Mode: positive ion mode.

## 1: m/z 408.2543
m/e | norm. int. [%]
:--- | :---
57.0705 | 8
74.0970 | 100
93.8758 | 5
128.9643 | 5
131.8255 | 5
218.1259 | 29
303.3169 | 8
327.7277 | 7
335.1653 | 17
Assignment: Candidate ion formulas, none certain: C26H34NO3+ (49% of fragment height). Fragments with one fitting formula: 74.0970 C4H12N+, 57.0705 C4H9+. Eluted at 11.6 min.

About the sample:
Source given for the study: environmental samples
Mass spectrometer: Q Exactive HF
Study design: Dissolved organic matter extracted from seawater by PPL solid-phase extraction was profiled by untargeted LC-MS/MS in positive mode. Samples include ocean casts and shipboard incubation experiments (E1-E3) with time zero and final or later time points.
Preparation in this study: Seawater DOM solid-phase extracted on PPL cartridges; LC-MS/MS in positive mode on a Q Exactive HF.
Sample metadata: setting: ocean cast 67; method: LC-MS/MS positive mode, Q Exactive HF; material: seawater dissolved organic matter; extract: PPL solid-phase extraction
Data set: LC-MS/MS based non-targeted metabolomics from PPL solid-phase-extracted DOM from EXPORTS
Tags: DOM, LC-MS/MS
MassIVE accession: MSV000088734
